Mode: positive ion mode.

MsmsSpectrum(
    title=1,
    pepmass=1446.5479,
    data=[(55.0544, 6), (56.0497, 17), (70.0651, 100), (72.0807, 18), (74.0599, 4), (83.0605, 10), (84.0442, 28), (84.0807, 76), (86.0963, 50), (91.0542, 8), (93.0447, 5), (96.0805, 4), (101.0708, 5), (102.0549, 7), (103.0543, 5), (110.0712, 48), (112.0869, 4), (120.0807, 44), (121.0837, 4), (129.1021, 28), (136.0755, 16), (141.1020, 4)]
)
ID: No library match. Formula: undetermined. By mass alone: 136.0755 C8H10NO+, 129.1021 C6H13N2O+, 120.0807 C8H10N+, 110.0712 C5H8N3+, 103.0543 C8H7+, 102.0549 C4H8NO2+, 93.0447 C5H5N2+, 91.0542 C7H7+, 86.0963 C5H12N+, 84.0807 C5H10N+, 84.0442 C4H6NO+, 83.0605 C4H7N2+, 72.0807 C4H10N+, 70.0651 C4H8N+, 56.0497 C3H6N+, 55.0544 C4H7+. Observed at 5.0 min.

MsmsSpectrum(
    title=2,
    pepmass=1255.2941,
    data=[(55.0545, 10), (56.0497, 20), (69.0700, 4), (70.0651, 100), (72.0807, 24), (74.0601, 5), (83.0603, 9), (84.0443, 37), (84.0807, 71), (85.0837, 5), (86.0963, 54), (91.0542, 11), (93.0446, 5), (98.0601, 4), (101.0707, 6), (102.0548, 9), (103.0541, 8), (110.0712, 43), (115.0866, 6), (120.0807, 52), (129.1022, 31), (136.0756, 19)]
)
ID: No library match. Formula: undetermined. By mass alone: 136.0756 C8H10NO+, 129.1022 C6H13N2O+, 120.0807 C8H10N+, 115.0866 C5H11N2O+, 110.0712 C5H8N3+, 103.0541 C8H7+, 102.0548 C4H8NO2+, 101.0707 C4H9N2O+, 93.0446 C5H5N2+, 91.0542 C7H7+, 86.0963 C5H12N+, 84.0807 C5H10N+, 84.0443 C4H6NO+, 83.0603 C4H7N2+, 72.0807 C4H10N+, 70.0651 C4H8N+, 56.0497 C3H6N+, 55.0545 C4H7+. Observed at 5.0 min.

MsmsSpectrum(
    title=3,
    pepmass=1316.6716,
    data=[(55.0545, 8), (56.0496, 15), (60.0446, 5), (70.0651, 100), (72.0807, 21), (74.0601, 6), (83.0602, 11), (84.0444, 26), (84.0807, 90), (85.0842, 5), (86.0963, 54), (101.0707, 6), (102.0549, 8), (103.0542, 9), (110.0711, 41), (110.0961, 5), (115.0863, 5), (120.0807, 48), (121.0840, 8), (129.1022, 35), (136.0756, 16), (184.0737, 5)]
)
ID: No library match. Formula: undetermined. By mass alone: 136.0756 C8H10NO+, 129.1022 C6H13N2O+, 120.0807 C8H10N+, 110.0711 C5H8N3+, 103.0542 C8H7+, 102.0549 C4H8NO2+, 101.0707 C4H9N2O+, 86.0963 C5H12N+, 84.0807 C5H10N+, 84.0444 C4H6NO+, 83.0602 C4H7N2+, 74.0601 C3H8NO+, 72.0807 C4H10N+, 70.0651 C4H8N+, 60.0446 C2H6NO+, 56.0496 C3H6N+, 55.0545 C4H7+. Observed at 5.0 min.

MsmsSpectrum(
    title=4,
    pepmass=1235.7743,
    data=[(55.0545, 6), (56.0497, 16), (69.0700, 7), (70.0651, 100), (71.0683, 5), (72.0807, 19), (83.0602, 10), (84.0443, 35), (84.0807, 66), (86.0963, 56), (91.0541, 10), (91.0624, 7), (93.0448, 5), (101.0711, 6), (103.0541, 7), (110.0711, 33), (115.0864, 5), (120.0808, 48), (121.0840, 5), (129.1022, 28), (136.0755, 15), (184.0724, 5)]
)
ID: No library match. Formula: undetermined. By mass alone: 136.0755 C8H10NO+, 129.1022 C6H13N2O+, 120.0808 C8H10N+, 110.0711 C5H8N3+, 103.0541 C8H7+, 101.0711 C4H9N2O+, 91.0541 C7H7+, 86.0963 C5H12N+, 84.0807 C5H10N+, 84.0443 C4H6NO+, 83.0602 C4H7N2+, 72.0807 C4H10N+, 70.0651 C4H8N+, 69.0700 C5H9+, 56.0497 C3H6N+, 55.0545 C4H7+. Observed at 5.0 min.

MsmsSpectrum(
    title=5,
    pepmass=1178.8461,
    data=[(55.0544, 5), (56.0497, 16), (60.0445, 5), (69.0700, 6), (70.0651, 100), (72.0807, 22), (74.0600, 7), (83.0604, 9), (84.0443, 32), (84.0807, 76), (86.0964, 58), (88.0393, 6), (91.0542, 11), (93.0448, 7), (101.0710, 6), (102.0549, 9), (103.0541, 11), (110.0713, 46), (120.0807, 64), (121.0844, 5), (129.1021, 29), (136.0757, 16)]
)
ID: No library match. Formula: undetermined. By mass alone: 136.0757 C8H10NO+, 129.1021 C6H13N2O+, 120.0807 C8H10N+, 110.0713 C5H8N3+, 103.0541 C8H7+, 102.0549 C4H8NO2+, 101.0710 C4H9N2O+, 93.0448 C5H5N2+, 91.0542 C7H7+, 88.0393 C3H6NO2+, 86.0964 C5H12N+, 84.0807 C5H10N+, 84.0443 C4H6NO+, 83.0604 C4H7N2+, 74.0600 C3H8NO+, 72.0807 C4H10N+, 70.0651 C4H8N+, 69.0700 C5H9+, 56.0497 C3H6N+, 55.0544 C4H7+. Observed at 5.0 min.

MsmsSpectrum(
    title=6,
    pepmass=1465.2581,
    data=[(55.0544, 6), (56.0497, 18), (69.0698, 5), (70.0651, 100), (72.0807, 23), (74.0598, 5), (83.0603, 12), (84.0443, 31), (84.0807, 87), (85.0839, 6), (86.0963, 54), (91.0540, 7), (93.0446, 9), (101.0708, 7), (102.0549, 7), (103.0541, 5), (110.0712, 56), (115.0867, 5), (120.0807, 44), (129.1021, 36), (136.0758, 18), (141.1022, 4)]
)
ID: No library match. Formula: undetermined. By mass alone: 136.0758 C8H10NO+, 129.1021 C6H13N2O+, 120.0807 C8H10N+, 115.0867 C5H11N2O+, 110.0712 C5H8N3+, 103.0541 C8H7+, 102.0549 C4H8NO2+, 101.0708 C4H9N2O+, 93.0446 C5H5N2+, 91.0540 C7H7+, 86.0963 C5H12N+, 84.0807 C5H10N+, 84.0443 C4H6NO+, 83.0603 C4H7N2+, 74.0598 C3H8NO+, 72.0807 C4H10N+, 70.0651 C4H8N+, 56.0497 C3H6N+, 55.0544 C4H7+. Observed at 5.0 min.

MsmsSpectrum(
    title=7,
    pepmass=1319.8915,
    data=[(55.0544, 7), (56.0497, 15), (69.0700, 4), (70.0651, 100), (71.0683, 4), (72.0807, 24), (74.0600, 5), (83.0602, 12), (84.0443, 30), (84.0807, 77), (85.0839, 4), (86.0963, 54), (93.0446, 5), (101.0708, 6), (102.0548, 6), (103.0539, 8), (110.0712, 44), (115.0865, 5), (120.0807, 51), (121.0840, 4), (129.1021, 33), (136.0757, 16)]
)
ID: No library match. Formula: undetermined. By mass alone: 136.0757 C8H10NO+, 129.1021 C6H13N2O+, 120.0807 C8H10N+, 110.0712 C5H8N3+, 103.0539 C8H7+, 102.0548 C4H8NO2+, 101.0708 C4H9N2O+, 86.0963 C5H12N+, 84.0807 C5H10N+, 84.0443 C4H6NO+, 83.0602 C4H7N2+, 74.0600 C3H8NO+, 72.0807 C4H10N+, 70.0651 C4H8N+, 56.0497 C3H6N+, 55.0544 C4H7+. Observed at 5.0 min.

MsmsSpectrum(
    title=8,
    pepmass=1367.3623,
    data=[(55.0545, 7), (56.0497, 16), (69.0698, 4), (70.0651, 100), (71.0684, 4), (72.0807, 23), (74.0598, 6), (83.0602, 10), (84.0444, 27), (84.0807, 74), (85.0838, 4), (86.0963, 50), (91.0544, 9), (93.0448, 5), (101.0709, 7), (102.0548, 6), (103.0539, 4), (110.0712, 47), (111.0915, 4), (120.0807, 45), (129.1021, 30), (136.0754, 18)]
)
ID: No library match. Formula: undetermined. By mass alone: 136.0754 C8H10NO+, 129.1021 C6H13N2O+, 120.0807 C8H10N+, 110.0712 C5H8N3+, 102.0548 C4H8NO2+, 101.0709 C4H9N2O+, 91.0544 C7H7+, 86.0963 C5H12N+, 84.0807 C5H10N+, 84.0444 C4H6NO+, 83.0602 C4H7N2+, 74.0598 C3H8NO+, 72.0807 C4H10N+, 70.0651 C4H8N+, 56.0497 C3H6N+, 55.0545 C4H7+. Observed at 5.0 min.

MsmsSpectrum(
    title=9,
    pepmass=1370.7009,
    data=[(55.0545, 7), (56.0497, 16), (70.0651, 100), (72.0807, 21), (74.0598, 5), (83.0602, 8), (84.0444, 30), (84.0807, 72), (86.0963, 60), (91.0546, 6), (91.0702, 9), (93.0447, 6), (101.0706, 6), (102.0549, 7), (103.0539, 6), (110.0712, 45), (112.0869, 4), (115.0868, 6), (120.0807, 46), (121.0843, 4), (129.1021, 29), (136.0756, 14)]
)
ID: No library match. Formula: undetermined. By mass alone: 136.0756 C8H10NO+, 129.1021 C6H13N2O+, 120.0807 C8H10N+, 115.0868 C5H11N2O+, 110.0712 C5H8N3+, 103.0539 C8H7+, 102.0549 C4H8NO2+, 101.0706 C4H9N2O+, 93.0447 C5H5N2+, 91.0546 C7H7+, 86.0963 C5H12N+, 84.0807 C5H10N+, 84.0444 C4H6NO+, 83.0602 C4H7N2+, 74.0598 C3H8NO+, 72.0807 C4H10N+, 70.0651 C4H8N+, 56.0497 C3H6N+, 55.0545 C4H7+. Observed at 5.0 min.

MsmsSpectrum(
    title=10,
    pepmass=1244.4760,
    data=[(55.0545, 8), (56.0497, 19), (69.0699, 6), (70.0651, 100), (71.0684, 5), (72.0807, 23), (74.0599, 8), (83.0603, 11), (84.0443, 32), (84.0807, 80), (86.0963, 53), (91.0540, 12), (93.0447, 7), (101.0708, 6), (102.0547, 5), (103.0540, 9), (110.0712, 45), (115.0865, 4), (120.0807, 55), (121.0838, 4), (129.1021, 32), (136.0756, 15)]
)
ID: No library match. Formula: undetermined. By mass alone: 136.0756 C8H10NO+, 129.1021 C6H13N2O+, 120.0807 C8H10N+, 110.0712 C5H8N3+, 103.0540 C8H7+, 102.0547 C4H8NO2+, 101.0708 C4H9N2O+, 93.0447 C5H5N2+, 91.0540 C7H7+, 86.0963 C5H12N+, 84.0807 C5H10N+, 84.0443 C4H6NO+, 83.0603 C4H7N2+, 74.0599 C3H8NO+, 72.0807 C4H10N+, 70.0651 C4H8N+, 69.0699 C5H9+, 56.0497 C3H6N+, 55.0545 C4H7+. Observed at 5.0 min.

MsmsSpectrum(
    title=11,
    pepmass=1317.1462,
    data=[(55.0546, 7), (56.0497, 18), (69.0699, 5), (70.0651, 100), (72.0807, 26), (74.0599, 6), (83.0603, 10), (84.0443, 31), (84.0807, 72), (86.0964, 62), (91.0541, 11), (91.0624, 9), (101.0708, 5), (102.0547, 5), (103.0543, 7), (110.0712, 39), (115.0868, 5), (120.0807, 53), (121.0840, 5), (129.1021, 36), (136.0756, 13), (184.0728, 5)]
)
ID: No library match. Formula: undetermined. By mass alone: 136.0756 C8H10NO+, 129.1021 C6H13N2O+, 120.0807 C8H10N+, 110.0712 C5H8N3+, 103.0543 C8H7+, 91.0541 C7H7+, 86.0964 C5H12N+, 84.0807 C5H10N+, 84.0443 C4H6NO+, 83.0603 C4H7N2+, 74.0599 C3H8NO+, 72.0807 C4H10N+, 70.0651 C4H8N+, 69.0699 C5H9+, 56.0497 C3H6N+, 55.0546 C4H7+. Observed at 5.0 min.

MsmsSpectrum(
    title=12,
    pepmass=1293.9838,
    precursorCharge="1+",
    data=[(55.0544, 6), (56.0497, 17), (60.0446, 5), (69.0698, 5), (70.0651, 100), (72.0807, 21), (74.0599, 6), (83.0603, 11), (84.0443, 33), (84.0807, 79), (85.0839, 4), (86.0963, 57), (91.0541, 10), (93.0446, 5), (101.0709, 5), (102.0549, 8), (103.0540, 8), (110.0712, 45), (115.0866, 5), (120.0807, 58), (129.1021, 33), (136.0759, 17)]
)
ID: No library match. Formula: undetermined. By mass alone: 136.0759 C8H10NO+, 129.1021 C6H13N2O+, 120.0807 C8H10N+, 110.0712 C5H8N3+, 103.0540 C8H7+, 102.0549 C4H8NO2+, 101.0709 C4H9N2O+, 93.0446 C5H5N2+, 91.0541 C7H7+, 86.0963 C5H12N+, 84.0807 C5H10N+, 84.0443 C4H6NO+, 83.0603 C4H7N2+, 74.0599 C3H8NO+, 72.0807 C4H10N+, 70.0651 C4H8N+, 69.0698 C5H9+, 56.0497 C3H6N+, 55.0544 C4H7+. Observed at 5.0 min.

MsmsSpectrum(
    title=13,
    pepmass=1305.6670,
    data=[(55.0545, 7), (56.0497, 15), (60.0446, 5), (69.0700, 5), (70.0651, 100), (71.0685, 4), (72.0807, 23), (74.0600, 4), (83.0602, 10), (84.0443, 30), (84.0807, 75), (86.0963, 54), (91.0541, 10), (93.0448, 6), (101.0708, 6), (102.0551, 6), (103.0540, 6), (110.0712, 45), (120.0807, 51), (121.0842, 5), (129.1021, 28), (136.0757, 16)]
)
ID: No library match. Formula: undetermined. By mass alone: 136.0757 C8H10NO+, 129.1021 C6H13N2O+, 120.0807 C8H10N+, 110.0712 C5H8N3+, 103.0540 C8H7+, 102.0551 C4H8NO2+, 101.0708 C4H9N2O+, 93.0448 C5H5N2+, 91.0541 C7H7+, 86.0963 C5H12N+, 84.0807 C5H10N+, 84.0443 C4H6NO+, 83.0602 C4H7N2+, 72.0807 C4H10N+, 70.0651 C4H8N+, 69.0700 C5H9+, 56.0497 C3H6N+, 55.0545 C4H7+. Observed at 5.0 min.

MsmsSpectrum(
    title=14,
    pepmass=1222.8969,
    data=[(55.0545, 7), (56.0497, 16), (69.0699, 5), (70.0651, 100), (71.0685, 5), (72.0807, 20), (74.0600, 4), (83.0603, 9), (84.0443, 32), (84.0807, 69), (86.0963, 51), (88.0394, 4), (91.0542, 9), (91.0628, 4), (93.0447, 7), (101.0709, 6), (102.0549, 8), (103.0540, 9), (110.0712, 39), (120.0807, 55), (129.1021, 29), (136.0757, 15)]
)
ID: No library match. Formula: undetermined. By mass alone: 136.0757 C8H10NO+, 129.1021 C6H13N2O+, 120.0807 C8H10N+, 110.0712 C5H8N3+, 103.0540 C8H7+, 102.0549 C4H8NO2+, 101.0709 C4H9N2O+, 93.0447 C5H5N2+, 91.0542 C7H7+, 86.0963 C5H12N+, 84.0807 C5H10N+, 84.0443 C4H6NO+, 83.0603 C4H7N2+, 72.0807 C4H10N+, 70.0651 C4H8N+, 56.0497 C3H6N+, 55.0545 C4H7+. Observed at 5.0 min.

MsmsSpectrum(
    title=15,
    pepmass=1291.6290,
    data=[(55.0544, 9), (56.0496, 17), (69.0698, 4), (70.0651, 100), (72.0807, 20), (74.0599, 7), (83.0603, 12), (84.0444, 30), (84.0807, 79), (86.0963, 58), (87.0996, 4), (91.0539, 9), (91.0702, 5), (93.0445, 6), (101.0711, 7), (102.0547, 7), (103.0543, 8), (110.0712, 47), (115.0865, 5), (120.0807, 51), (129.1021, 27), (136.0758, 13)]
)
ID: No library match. Formula: undetermined. By mass alone: 136.0758 C8H10NO+, 129.1021 C6H13N2O+, 120.0807 C8H10N+, 110.0712 C5H8N3+, 103.0543 C8H7+, 102.0547 C4H8NO2+, 101.0711 C4H9N2O+, 93.0445 C5H5N2+, 91.0539 C7H7+, 86.0963 C5H12N+, 84.0807 C5H10N+, 84.0444 C4H6NO+, 83.0603 C4H7N2+, 74.0599 C3H8NO+, 72.0807 C4H10N+, 70.0651 C4H8N+, 56.0496 C3H6N+, 55.0544 C4H7+. Observed at 5.0 min.

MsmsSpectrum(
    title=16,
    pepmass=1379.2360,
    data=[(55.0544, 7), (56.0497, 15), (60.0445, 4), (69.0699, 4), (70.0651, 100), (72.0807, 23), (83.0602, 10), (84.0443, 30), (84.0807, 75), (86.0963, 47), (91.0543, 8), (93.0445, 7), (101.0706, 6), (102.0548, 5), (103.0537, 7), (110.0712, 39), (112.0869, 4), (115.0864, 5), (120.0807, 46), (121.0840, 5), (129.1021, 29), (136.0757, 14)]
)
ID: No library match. Formula: undetermined. By mass alone: 136.0757 C8H10NO+, 129.1021 C6H13N2O+, 120.0807 C8H10N+, 115.0864 C5H11N2O+, 110.0712 C5H8N3+, 103.0537 C8H7+, 102.0548 C4H8NO2+, 101.0706 C4H9N2O+, 93.0445 C5H5N2+, 91.0543 C7H7+, 86.0963 C5H12N+, 84.0807 C5H10N+, 84.0443 C4H6NO+, 83.0602 C4H7N2+, 72.0807 C4H10N+, 70.0651 C4H8N+, 56.0497 C3H6N+, 55.0544 C4H7+. Observed at 5.1 min.

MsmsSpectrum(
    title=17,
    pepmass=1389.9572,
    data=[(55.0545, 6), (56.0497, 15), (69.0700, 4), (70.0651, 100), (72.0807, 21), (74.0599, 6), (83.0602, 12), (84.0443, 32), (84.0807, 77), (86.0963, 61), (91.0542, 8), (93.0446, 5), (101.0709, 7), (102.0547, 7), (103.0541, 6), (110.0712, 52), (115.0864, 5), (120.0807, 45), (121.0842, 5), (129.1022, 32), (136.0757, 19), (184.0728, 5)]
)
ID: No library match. Formula: undetermined. By mass alone: 136.0757 C8H10NO+, 129.1022 C6H13N2O+, 120.0807 C8H10N+, 110.0712 C5H8N3+, 103.0541 C8H7+, 102.0547 C4H8NO2+, 101.0709 C4H9N2O+, 93.0446 C5H5N2+, 91.0542 C7H7+, 86.0963 C5H12N+, 84.0807 C5H10N+, 84.0443 C4H6NO+, 83.0602 C4H7N2+, 74.0599 C3H8NO+, 72.0807 C4H10N+, 70.0651 C4H8N+, 56.0497 C3H6N+, 55.0545 C4H7+. Observed at 5.0 min.

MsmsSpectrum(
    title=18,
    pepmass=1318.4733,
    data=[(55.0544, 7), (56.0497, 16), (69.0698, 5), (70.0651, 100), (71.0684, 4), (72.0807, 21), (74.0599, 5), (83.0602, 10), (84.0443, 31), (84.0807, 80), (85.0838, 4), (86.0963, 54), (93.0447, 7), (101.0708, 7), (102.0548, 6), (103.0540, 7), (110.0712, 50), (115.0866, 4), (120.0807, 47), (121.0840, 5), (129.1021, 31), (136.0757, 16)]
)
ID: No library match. Formula: undetermined. By mass alone: 136.0757 C8H10NO+, 129.1021 C6H13N2O+, 120.0807 C8H10N+, 110.0712 C5H8N3+, 103.0540 C8H7+, 102.0548 C4H8NO2+, 101.0708 C4H9N2O+, 93.0447 C5H5N2+, 86.0963 C5H12N+, 84.0807 C5H10N+, 84.0443 C4H6NO+, 83.0602 C4H7N2+, 74.0599 C3H8NO+, 72.0807 C4H10N+, 70.0651 C4H8N+, 69.0698 C5H9+, 56.0497 C3H6N+, 55.0544 C4H7+. Observed at 5.0 min.

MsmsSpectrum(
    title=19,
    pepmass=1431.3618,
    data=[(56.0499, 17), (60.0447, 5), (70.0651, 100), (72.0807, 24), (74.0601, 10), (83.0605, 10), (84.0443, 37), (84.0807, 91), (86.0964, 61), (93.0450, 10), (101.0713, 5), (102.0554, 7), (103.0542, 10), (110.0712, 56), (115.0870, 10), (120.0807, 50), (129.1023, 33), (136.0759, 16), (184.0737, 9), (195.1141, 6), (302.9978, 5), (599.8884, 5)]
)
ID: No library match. Formula: undetermined. By mass alone: 136.0759 C8H10NO+, 129.1023 C6H13N2O+, 120.0807 C8H10N+, 115.0870 C5H11N2O+, 110.0712 C5H8N3+, 103.0542 C8H7+, 102.0554 C4H8NO2+, 101.0713 C4H9N2O+, 93.0450 C5H5N2+, 86.0964 C5H12N+, 84.0807 C5H10N+, 84.0443 C4H6NO+, 83.0605 C4H7N2+, 74.0601 C3H8NO+, 72.0807 C4H10N+, 70.0651 C4H8N+, 56.0499 C3H6N+. Observed at 5.0 min.

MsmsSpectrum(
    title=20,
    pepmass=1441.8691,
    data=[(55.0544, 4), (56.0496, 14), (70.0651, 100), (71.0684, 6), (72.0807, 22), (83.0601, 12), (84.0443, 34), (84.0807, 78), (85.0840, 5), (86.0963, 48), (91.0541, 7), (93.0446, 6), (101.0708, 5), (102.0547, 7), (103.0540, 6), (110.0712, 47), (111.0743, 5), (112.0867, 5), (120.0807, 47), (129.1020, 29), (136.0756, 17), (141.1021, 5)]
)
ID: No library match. Formula: undetermined. By mass alone: 136.0756 C8H10NO+, 129.1020 C6H13N2O+, 120.0807 C8H10N+, 110.0712 C5H8N3+, 103.0540 C8H7+, 102.0547 C4H8NO2+, 93.0446 C5H5N2+, 91.0541 C7H7+, 86.0963 C5H12N+, 84.0807 C5H10N+, 84.0443 C4H6NO+, 83.0601 C4H7N2+, 72.0807 C4H10N+, 70.0651 C4H8N+, 56.0496 C3H6N+. Observed at 5.0 min.

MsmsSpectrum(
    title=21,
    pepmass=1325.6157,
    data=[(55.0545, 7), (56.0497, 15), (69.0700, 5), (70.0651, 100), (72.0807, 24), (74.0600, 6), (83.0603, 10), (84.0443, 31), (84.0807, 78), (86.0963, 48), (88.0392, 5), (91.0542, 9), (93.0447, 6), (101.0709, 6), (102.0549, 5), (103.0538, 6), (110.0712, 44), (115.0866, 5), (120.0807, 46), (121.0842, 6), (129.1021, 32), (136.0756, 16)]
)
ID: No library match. Formula: undetermined. By mass alone: 136.0756 C8H10NO+, 129.1021 C6H13N2O+, 120.0807 C8H10N+, 115.0866 C5H11N2O+, 110.0712 C5H8N3+, 103.0538 C8H7+, 102.0549 C4H8NO2+, 101.0709 C4H9N2O+, 93.0447 C5H5N2+, 91.0542 C7H7+, 86.0963 C5H12N+, 84.0807 C5H10N+, 84.0443 C4H6NO+, 83.0603 C4H7N2+, 74.0600 C3H8NO+, 72.0807 C4H10N+, 70.0651 C4H8N+, 69.0700 C5H9+, 56.0497 C3H6N+, 55.0545 C4H7+. Observed at 5.0 min.

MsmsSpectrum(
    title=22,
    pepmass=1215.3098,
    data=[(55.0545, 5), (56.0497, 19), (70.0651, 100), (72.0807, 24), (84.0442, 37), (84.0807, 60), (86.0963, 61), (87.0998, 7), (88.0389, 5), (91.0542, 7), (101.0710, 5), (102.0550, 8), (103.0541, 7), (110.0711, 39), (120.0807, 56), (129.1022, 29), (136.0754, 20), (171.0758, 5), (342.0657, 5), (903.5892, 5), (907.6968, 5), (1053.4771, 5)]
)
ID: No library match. Formula: undetermined. By mass alone: 171.0758 C7H11N2O3+, 136.0754 C8H10NO+, 129.1022 C6H13N2O+, 120.0807 C8H10N+, 110.0711 C5H8N3+, 103.0541 C8H7+, 102.0550 C4H8NO2+, 101.0710 C4H9N2O+, 91.0542 C7H7+, 86.0963 C5H12N+, 84.0807 C5H10N+, 84.0442 C4H6NO+, 72.0807 C4H10N+, 70.0651 C4H8N+, 56.0497 C3H6N+, 55.0545 C4H7+. Observed at 5.0 min.

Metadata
Organism: Mus musculus
MS platform: Q Exactive
Preparation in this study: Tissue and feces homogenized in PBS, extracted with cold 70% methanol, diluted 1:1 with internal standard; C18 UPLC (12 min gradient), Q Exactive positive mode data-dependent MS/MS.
Extract: 70% methanol
Material: blood serum
Title: BAAT knockout mouse metabolome
